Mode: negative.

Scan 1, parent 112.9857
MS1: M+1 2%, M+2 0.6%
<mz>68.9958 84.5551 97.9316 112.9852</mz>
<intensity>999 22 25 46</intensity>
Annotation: [M-H]- of C2HF3O2, probably Trifluoroacetic acid, O=C(O)C(F)(F)F. Likely class: Carboxylic acids and derivatives. (p = 0.82). RT 8.5 min. Collision energy 57.
Peak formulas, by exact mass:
- 68.9958 CF3- (loss of CO2)
- 112.9852 C2F3O2- (precursor)
Possible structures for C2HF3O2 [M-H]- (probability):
- Trifluoroacetic acid, O=C(O)C(F)(F)F 82%
- something else 18%

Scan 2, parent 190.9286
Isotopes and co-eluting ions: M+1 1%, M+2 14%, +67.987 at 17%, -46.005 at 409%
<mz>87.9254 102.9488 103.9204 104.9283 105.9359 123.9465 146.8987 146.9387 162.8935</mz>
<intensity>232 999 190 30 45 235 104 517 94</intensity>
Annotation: Reads as inorganic or metal-containing ion. (p = 0.80). RT 8.5 min. Collision energy 57.

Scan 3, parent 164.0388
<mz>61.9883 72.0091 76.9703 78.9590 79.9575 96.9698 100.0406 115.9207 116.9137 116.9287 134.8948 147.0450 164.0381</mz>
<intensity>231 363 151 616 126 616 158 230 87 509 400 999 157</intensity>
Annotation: Composition C5H10NO3S-; not identified further. Some main peaks are unassigned, so the spectrum may be mixed. The spectrum may be mixed. RT 8.5 min. Collision energy 57.

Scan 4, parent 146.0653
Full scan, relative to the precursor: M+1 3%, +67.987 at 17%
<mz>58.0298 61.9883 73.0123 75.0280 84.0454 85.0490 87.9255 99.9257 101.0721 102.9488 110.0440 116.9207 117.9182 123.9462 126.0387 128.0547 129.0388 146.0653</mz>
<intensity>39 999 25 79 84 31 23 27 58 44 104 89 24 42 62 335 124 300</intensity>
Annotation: Composition C5H9N2O3-; not identified further. What was isolated is the M+1 isotope of that ion. (p = 0.93). RT 8.5 min. Collision energy 57.

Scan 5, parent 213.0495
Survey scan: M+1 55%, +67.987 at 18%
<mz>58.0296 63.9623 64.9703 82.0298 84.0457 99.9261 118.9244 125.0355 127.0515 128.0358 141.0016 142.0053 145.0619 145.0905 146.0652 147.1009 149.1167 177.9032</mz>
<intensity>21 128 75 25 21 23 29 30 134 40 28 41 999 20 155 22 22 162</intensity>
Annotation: No formula scored well. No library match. RT 8.5 min. Collision energy 57.

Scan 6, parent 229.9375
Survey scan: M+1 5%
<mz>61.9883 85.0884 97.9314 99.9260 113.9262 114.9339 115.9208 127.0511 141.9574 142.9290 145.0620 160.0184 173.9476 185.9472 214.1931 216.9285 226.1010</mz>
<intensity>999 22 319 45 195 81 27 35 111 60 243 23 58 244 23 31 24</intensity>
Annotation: Reads as inorganic or metal-containing ion. (p = 0.80). RT 8.5 min. Collision energy 57.

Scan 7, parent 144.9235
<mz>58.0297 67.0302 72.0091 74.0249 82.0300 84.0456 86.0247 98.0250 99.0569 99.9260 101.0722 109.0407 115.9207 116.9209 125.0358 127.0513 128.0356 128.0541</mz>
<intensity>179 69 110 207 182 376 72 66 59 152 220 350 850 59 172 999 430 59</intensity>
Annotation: Reads as metal adduct ion. A better scan would help confirm this. (p = 0.74) The spectrum may be mixed. RT 8.5 min. Collision energy 57.

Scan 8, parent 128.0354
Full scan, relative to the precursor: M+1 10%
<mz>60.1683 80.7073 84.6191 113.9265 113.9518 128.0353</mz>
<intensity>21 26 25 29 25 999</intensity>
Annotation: Ion formula probably C5H6NO3-. A better scan would help confirm this. RT 8.5 min. Collision energy 57.

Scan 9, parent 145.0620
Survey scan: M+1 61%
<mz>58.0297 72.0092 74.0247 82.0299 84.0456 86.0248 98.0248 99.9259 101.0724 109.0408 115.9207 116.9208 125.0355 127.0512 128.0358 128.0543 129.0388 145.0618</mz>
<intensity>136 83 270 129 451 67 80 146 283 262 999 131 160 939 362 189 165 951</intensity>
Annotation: Losses from the precursor: NH3 to 128.0358, H2O to 127.0512, 2 H2O to 109.0408, CO2 to 101.0724. No formula scored well. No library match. RT 8.6 min. Collision energy 57.

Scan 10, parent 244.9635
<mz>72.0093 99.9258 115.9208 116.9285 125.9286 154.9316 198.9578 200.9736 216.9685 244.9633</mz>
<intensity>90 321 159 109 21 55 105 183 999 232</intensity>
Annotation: Reads as inorganic or metal-containing ion. (p = 0.80). RT 8.6 min. Collision energy 57.

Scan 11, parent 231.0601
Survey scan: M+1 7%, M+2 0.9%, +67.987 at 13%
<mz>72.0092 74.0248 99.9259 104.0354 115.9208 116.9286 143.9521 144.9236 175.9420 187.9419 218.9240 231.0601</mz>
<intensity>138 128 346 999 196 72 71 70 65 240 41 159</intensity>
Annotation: No formula scored well. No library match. RT 8.6 min. Collision energy 57.

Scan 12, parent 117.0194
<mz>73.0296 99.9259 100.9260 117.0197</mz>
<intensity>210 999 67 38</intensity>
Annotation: Composition C4H5O4-; not identified further. The spectrum may be mixed. RT 8.6 min. Collision energy 57.

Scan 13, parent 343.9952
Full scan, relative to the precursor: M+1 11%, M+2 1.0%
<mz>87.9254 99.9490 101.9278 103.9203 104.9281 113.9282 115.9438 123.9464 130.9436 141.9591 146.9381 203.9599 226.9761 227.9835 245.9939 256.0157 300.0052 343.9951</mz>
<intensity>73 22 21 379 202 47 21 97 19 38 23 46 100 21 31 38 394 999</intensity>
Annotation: Reads as inorganic or metal-containing ion. (p = 0.80). RT 8.6 min. Collision energy 57.

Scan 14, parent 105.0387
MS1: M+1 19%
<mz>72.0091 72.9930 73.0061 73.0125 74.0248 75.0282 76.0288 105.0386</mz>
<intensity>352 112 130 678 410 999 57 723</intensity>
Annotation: Composition C3H6NO3-; not identified further. What was isolated is the M+1 isotope of that ion. RT 8.6 min. Collision energy 57.

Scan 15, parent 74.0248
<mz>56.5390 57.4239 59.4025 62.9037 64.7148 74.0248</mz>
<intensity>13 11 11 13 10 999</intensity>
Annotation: Composition C2H4NO2-; not identified further. May be an in-source fragment. RT 8.6 min. Collision energy 57.

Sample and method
Species named by the depositors: Eggerthella lenta
MS platform: Thermo Q Exactive HF hybrid Orbitrap
Run details: sample: HR_2243_TP4i_3; arg group: HR; material: Bacterial culture supernatant; time: 56; time point: TP4
Study: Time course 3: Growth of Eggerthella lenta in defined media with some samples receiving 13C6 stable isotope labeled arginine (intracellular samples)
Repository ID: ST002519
